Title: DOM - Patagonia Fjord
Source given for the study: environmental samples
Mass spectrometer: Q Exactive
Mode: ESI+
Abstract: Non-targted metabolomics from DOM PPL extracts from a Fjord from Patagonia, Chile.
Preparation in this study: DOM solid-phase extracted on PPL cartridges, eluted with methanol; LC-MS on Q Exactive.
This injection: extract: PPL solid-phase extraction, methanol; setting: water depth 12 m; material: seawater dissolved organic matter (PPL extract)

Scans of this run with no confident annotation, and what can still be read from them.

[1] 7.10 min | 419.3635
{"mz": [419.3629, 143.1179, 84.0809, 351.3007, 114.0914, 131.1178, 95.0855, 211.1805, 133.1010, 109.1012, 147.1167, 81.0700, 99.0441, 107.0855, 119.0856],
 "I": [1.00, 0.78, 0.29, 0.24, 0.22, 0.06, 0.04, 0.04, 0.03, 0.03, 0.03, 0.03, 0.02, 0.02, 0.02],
 "ann": ["precursor", "C7H15N2O+", "C5H10N+", "C21H39N2O2+", "C6H12NO+", "C6H15N2O+", "C7H11+", "C12H23N2O+", "", "", "", "", "", "", ""]}
Call: Ion C26H47N2O2+, likely [M+H]+ of C26H46N2O2; structure open.

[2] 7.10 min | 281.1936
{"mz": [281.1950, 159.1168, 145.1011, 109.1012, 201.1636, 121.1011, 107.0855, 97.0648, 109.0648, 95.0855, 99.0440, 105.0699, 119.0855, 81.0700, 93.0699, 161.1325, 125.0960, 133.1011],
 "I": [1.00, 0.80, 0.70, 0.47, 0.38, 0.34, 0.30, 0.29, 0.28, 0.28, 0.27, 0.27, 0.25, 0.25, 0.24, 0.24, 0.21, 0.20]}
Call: Ranked ion formulas (unconfirmed): C17H29OS+ (95% of fragment height). By mass alone: 161.1325 C12H17+, 125.0960 C8H13O+, 119.0855 C9H11+, 109.1012 C8H13+, 109.0648 C7H9O+, 107.0855 C8H11+, 105.0699 C8H9+, 97.0648 C6H9O+, 95.0855 C7H11+, 93.0699 C7H9+, 81.0700 C6H9+.

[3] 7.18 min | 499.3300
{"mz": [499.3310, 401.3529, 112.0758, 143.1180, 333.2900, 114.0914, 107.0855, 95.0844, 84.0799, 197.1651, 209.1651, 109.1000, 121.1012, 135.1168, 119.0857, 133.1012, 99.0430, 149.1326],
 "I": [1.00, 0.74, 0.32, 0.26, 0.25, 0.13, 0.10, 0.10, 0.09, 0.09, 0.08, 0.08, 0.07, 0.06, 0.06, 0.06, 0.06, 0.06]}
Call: Ranked ion formulas (unconfirmed): C26H48N2O5P+ (77% of fragment height). Losses from the precursor: H3PO4 to 401.3529. By mass alone: 149.1326 C11H17+, 143.1180 C7H15N2O+, 135.1168 C10H15+, 119.0857 C9H11+, 114.0914 C6H12NO+, 112.0758 C6H10NO+, 107.0855 C8H11+.

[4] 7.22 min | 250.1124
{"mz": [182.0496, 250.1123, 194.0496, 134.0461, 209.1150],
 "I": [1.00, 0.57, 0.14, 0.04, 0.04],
 "ann": ["C6H8N5S+", "precursor", "C7H8N5S+", "C5H4N5+", ""]}
Call: [M+H]+ of C11H15N5S; best candidate, uncertain: N-(3-methylbut-2-enyl)-2-methylsulfanyl-7H-purin-6-amine, CSc1nc(NCC=C(C)C)c2[nH]cnc2n1.
Ranked candidates for C11H15N5S [M+H]+: 61% N-(3-methylbut-2-enyl)-2-methylsulfanyl-7H-purin-6-amine, CSc1nc(NCC=C(C)C)c2[nH]cnc2n1; 39% not listed

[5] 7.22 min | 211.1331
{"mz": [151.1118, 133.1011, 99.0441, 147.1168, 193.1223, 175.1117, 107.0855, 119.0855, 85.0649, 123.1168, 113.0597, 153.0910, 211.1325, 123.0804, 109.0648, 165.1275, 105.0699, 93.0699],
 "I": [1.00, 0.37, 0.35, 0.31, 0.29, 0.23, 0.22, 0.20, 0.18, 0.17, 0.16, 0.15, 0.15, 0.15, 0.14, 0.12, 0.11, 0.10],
 "ann": ["C10H15O+ from *C1CCC(=O)C1CC=CCC", "", "C5H7O2+", "C11H15+", "C12H17O2+", "C12H15O+", "C8H11+", "C9H11+", "C5H9O+", "C9H15+", "C6H9O2+", "C9H13O2+", "precursor", "", "C7H9O+", "C11H17O+", "C8H9+", "C7H9+"]}
Call: Likely Jasmonic acid, CCC=CCC1C(=O)CCC1CC(=O)O (C12H18O3, [M+H]+).
Ranked candidates for C12H18O3 [M+H]+: 80% Jasmonic acid, CCC=CCC1C(=O)CCC1CC(=O)O; 20% not listed

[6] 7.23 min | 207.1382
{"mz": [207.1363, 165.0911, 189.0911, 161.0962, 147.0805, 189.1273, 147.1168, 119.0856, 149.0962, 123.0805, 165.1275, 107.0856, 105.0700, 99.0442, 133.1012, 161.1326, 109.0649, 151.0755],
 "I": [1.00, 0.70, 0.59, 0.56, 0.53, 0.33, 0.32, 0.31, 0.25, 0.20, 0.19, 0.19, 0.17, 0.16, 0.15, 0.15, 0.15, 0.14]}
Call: Losses from the precursor: H2O to 189.1273, C3H6 to 165.0911, C2H6O to 161.0962, C2H4O2 to 147.1168. By mass alone: 165.1275 C11H17O+, 165.0911 C10H13O2+, 161.1326 C12H17+, 151.0755 C9H11O2+, 147.1168 C11H15+, 119.0856 C9H11+, 109.0649 C7H9O+, 107.0856 C8H11+, 105.0700 C8H9+, 99.0442 C5H7O2+.

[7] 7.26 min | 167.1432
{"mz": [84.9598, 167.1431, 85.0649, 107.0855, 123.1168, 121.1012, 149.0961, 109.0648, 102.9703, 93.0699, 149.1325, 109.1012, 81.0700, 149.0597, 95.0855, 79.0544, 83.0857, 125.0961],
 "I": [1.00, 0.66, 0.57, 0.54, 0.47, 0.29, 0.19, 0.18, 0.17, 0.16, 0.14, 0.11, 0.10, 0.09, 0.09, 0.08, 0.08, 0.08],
 "ann": ["", "precursor", "C5H9O+", "C8H11+", "C9H15+", "", "", "C7H9O+", "", "C7H9+", "C11H17+", "C8H13+", "C6H9+", "", "C7H11+", "C6H7+", "C6H11+", "C8H13O+"]}
Call: Composition C11H19O+; not identified further.
Ranked candidates for C11H18O [M+H]+: 24% 2,6,6-Trimethyl-1-cyclohexene-1-acetaldehyde, CC1=C(CC=O)C(C)(C)CCC1; 76% not listed

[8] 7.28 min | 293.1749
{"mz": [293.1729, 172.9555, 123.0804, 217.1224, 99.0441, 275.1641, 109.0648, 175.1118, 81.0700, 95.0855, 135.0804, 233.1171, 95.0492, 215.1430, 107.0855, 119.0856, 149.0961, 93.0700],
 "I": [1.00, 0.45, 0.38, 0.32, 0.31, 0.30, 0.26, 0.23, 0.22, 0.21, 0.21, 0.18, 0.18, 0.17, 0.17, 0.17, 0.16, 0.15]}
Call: Losses from the precursor: H2O to 275.1641. By mass alone: 119.0856 C9H11+, 109.0648 C7H9O+, 107.0855 C8H11+, 99.0441 C5H7O2+, 95.0855 C7H11+, 95.0492 C6H7O+, 93.0700 C7H9+, 81.0700 C6H9+.

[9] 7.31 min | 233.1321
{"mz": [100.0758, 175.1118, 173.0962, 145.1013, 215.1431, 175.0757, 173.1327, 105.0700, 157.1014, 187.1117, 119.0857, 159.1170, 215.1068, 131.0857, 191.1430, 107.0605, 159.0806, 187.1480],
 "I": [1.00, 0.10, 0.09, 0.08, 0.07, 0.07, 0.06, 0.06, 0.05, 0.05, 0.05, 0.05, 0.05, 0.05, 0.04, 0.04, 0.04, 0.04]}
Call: Best ion formula, uncertain: C18H17+. The call may need more than this one scan. Some main peaks are unassigned, so the spectrum may be mixed.

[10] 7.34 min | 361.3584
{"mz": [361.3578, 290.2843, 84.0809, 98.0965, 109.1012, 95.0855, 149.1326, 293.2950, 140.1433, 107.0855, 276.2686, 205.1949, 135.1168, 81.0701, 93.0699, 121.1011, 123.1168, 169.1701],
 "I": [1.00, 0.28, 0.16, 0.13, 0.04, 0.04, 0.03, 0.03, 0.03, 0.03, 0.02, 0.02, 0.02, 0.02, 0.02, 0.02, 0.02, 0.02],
 "ann": ["precursor", "C20H36N+", "C5H10N+", "C6H12N+", "C8H13+", "C7H11+", "C11H17+", "C19H37N2+", "C9H18N+", "C8H11+", "C19H34N+", "C15H25+", "C10H15+", "C6H9+", "C7H9+", "", "C9H15+", "C10H21N2+"]}
Call: Ion C24H45N2+, likely [M+H]+ of C24H44N2; structure open.

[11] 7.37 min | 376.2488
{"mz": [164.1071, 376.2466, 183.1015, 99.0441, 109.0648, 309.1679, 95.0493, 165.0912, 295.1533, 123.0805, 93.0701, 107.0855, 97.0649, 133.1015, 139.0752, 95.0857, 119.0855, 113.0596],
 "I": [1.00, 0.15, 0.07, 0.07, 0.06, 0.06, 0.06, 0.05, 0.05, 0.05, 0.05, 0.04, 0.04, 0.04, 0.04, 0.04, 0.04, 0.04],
 "ann": ["C10H14NO+", "precursor", "C10H15O3+", "C5H7O2+", "C7H9O+", "", "C6H7O+", "C10H13O2+", "", "", "C7H9+", "C8H11+", "C6H9O+", "", "C8H11O2+", "", "", ""]}
Call: Ion C22H34NO4+, likely [M+H]+ of C22H33NO4; structure open.
Ranked candidates: 12% Neotuberostemonine, CCC1C2CCCCN3C(C4CC(C)C(=O)O4)CC(C4C(C)C(=O)OC14)C23 as [M+H]+; 5% Canrenoic acid, CC12CCC(=O)C=C1C=CC1C2CCC2(C)C1CCC2(O)CCC(=O)O as [M+NH4]+; 83% not listed

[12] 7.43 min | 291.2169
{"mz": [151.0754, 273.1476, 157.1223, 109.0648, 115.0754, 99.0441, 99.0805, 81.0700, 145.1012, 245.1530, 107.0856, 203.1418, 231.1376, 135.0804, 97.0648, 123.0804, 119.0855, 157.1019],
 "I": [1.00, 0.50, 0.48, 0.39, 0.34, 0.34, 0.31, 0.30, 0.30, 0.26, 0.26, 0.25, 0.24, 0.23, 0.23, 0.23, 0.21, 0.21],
 "ann": ["C9H11O2+", "", "C9H17O2+", "C7H9O+", "C6H11O2+", "C5H7O2+", "C6H11O+", "C6H9+", "C11H13+", "", "C8H11+", "", "", "", "C6H9O+", "", "C9H11+", "C12H13+"]}
Call: Ion C15H31O5+, likely [M+H]+ of C15H30O5; structure open.

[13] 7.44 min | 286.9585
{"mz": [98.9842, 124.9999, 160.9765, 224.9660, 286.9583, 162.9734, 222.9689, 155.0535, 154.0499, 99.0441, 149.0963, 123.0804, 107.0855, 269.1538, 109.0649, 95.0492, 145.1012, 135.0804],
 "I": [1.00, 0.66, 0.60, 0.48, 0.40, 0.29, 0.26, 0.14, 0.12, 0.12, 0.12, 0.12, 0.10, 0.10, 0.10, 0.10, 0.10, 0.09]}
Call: Unknown.

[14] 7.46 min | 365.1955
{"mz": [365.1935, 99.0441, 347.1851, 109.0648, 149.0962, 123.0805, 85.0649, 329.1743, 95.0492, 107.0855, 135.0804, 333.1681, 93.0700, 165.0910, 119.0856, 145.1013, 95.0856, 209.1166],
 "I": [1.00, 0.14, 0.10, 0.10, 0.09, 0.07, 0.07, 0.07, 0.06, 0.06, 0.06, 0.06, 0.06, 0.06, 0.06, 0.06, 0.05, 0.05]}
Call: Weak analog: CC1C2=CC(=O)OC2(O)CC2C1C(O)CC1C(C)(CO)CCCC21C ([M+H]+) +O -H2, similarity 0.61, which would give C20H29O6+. Ranked ion formulas (unconfirmed): C20H29O6+ (91% of fragment height). Top candidate: [M+H]+ of C20H28O6. If C20H29O6+: fragment formulas: 347.1851 C20H27O5+, 329.1743 C20H25O4+, 209.1166 C12H17O3+, 165.0910 C10H13O2+, 145.1013 C11H13+, 119.0856 C9H11+, 109.0648 C7H9O+, 107.0855 C8H11+, 99.0441 C5H7O2+, 95.0856 C7H11+, 95.0492 C6H7O+, 93.0700 C7H9+, 85.0649 C5H9O+. Losses from the precursor: H2O to 347.1851, CH4O to 333.1681, 2 H2O to 329.1743.

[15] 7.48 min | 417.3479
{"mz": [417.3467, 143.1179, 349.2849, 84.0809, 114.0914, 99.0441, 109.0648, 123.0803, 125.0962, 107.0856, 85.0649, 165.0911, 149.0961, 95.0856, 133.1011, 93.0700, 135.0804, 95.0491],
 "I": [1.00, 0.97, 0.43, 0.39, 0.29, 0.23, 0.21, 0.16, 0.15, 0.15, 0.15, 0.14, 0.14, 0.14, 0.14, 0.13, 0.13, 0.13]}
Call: Ranked ion formulas (unconfirmed): C26H45N2O2+ (96% of fragment height). Top candidate: [M+H]+ of C26H44N2O2. If C26H45N2O2+: assigned ions: 349.2849 C21H37N2O2+, 165.0911 C10H13O2+, 143.1179 C7H15N2O+, 125.0962 C8H13O+, 114.0914 C6H12NO+, 109.0648 C7H9O+, 107.0856 C8H11+, 99.0441 C5H7O2+, 95.0856 C7H11+, 95.0491 C6H7O+, 93.0700 C7H9+, 85.0649 C5H9O+, 84.0809 C5H10N+. Losses from the precursor: C5H8 to 349.2849.

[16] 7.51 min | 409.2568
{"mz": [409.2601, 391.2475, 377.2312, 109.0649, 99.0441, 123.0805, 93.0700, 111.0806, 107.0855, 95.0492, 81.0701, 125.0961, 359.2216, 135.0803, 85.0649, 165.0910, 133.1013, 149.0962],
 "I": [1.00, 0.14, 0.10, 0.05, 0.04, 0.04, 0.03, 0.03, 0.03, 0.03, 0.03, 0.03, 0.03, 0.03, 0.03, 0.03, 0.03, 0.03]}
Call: Losses from the precursor: CH4O to 377.2312. By mass alone: 165.0910 C10H13O2+, 125.0961 C8H13O+, 111.0806 C7H11O+, 109.0649 C7H9O+, 107.0855 C8H11+, 99.0441 C5H7O2+, 95.0492 C6H7O+, 93.0700 C7H9+, 85.0649 C5H9O+, 81.0701 C6H9+.

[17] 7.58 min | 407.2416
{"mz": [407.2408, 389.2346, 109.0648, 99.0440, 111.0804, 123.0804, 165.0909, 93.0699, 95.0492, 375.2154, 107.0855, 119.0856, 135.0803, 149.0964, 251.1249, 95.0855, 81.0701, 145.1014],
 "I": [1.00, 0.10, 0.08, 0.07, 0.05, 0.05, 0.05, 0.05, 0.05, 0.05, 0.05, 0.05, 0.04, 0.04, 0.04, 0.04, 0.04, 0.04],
 "ann": ["precursor", "", "C7H9O+", "C5H7O2+", "C7H11O+", "", "C10H13O2+", "C7H9+", "C6H7O+", "C20H32NaO5+", "C8H11+", "C9H11+", "", "", "C12H20NaO4+", "C7H11+", "C6H9+", "C11H13+"]}
Call: Best ion formula, uncertain: C21H36NaO6+. This ion alone may not settle the call.

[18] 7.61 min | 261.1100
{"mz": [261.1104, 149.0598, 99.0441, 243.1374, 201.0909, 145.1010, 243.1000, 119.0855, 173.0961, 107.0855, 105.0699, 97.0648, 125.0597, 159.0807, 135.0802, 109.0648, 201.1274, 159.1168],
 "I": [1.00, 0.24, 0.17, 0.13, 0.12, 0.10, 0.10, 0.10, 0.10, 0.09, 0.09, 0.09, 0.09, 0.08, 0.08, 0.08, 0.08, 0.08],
 "ann": ["precursor", "C9H9O2+", "C5H7O2+", "", "C13H13O2+", "C11H13+", "C13H16NaO3+", "C9H11+", "C12H13O+", "C8H11+", "C8H9+", "C6H9O+", "C7H9O2+", "C11H11O+", "", "C7H9O+", "", "C12H15+"]}
Call: Ion C13H18NaO4+, likely [M+Na]+ of C13H18O4; structure open. This ion alone may not settle the call.

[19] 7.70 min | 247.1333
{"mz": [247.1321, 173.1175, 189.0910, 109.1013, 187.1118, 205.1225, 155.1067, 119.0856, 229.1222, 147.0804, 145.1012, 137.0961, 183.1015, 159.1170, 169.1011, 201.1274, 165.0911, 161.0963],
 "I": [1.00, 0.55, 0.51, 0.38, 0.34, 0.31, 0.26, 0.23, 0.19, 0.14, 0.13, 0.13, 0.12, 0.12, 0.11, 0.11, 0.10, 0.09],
 "ann": ["precursor", "", "C12H13O2+", "C8H13+", "C13H15O+", "C13H17O2+", "C9H15O2+", "C9H11+", "C15H17O2+", "C10H11O+", "C11H13+", "C9H13O+", "C10H15O3+", "C12H15+", "C13H13+", "C14H17O+", "C10H13O2+", "C11H13O+"]}
Call: Composition C15H19O3+; not identified further.

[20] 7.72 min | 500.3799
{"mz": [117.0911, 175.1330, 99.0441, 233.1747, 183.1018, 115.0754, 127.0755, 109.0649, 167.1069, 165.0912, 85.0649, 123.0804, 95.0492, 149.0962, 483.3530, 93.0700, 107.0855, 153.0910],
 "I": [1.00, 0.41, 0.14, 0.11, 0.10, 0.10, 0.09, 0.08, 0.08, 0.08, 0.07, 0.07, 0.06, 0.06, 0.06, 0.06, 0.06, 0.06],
 "ann": ["C6H13O2+", "C9H19O3+", "C5H7O2+", "C12H25O4+", "C10H15O3+", "C6H11O2+", "C7H11O2+", "C7H9O+", "C10H15O2+", "C10H13O2+", "C5H9O+", "", "C6H7O+", "", "C24H51O9+", "C7H9+", "C8H11+", "C9H13O2+"]}
Call: [M+NH4]+ of C24H50O9; probably PPG (8), CC(O)COC(C)COC(C)COC(C)COC(C)COC(C)COC(C)COC(C)CO or a near isomer. This scan alone may not settle the call.
Ranked candidates for C24H50O9 [M+NH4]+: 27% PPG (8), CC(O)COC(C)COC(C)COC(C)COC(C)COC(C)COC(C)COC(C)CO; 73% not listed

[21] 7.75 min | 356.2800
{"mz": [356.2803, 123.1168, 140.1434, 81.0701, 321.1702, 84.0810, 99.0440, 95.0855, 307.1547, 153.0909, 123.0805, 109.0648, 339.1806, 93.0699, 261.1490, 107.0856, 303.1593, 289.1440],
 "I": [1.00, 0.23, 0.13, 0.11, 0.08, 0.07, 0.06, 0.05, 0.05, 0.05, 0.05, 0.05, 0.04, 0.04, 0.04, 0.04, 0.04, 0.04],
 "ann": ["precursor", "C9H15+", "C9H18N+", "C6H9+", "", "C5H10N+", "C5H7O2+", "C7H11+", "", "C9H13O2+", "", "C7H9O+", "", "C7H9+", "", "C8H11+", "", ""]}
Call: Best ion formula, uncertain: C20H38NO4+. This scan alone may not settle the call.

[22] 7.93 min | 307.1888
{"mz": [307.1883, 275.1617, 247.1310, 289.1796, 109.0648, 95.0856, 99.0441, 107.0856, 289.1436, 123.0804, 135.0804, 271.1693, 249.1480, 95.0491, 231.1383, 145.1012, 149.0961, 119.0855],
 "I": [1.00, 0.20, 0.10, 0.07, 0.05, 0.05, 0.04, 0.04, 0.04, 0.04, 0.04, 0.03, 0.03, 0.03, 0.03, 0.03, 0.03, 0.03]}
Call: Losses from the precursor: CH4O to 275.1617. By mass alone: 145.1012 C11H13+, 119.0855 C9H11+, 109.0648 C7H9O+, 107.0856 C8H11+, 99.0441 C5H7O2+, 95.0856 C7H11+, 95.0491 C6H7O+.

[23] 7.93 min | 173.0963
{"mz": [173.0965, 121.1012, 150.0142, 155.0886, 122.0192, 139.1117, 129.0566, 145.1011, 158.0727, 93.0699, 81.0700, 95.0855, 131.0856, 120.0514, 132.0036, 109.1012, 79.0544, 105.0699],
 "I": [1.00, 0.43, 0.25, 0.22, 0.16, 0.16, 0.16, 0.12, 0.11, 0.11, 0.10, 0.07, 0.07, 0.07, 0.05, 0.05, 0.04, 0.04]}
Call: Composition C12H13O+; not identified further.

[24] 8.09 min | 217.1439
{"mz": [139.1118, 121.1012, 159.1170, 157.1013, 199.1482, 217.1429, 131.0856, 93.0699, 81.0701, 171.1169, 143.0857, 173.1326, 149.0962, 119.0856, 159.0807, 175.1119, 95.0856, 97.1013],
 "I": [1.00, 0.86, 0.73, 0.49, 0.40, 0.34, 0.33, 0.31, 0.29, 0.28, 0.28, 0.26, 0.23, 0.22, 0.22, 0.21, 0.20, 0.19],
 "ann": ["C9H15O+", "", "", "", "", "precursor", "C10H11+", "C7H9+", "C6H9+", "", "", "", "", "C9H11+", "", "", "C7H11+", "C7H13+"]}
Call: Tentatively 10-Methoxy-10-oxodecanoic acid, COC(=O)CCCCCCCCC(=O)O or a related isomer (C11H20O4, [M+H]+).
Ranked candidates for C11H20O4 [M+H]+: 41% 10-Methoxy-10-oxodecanoic acid, COC(=O)CCCCCCCCC(=O)O; 5% Undecanedioic acid, O=C(O)CCCCCCCCCC(=O)O; 54% not listed

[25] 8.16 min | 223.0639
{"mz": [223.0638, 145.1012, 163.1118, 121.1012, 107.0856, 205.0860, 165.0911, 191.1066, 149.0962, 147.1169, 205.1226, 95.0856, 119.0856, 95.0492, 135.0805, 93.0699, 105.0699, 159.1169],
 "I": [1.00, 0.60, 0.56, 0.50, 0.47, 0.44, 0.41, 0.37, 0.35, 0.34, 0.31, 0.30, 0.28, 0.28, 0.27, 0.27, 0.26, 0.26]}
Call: By mass alone: 119.0856 C9H11+, 107.0856 C8H11+, 105.0699 C8H9+, 95.0856 C7H11+, 95.0492 C6H7O+, 93.0699 C7H9+.
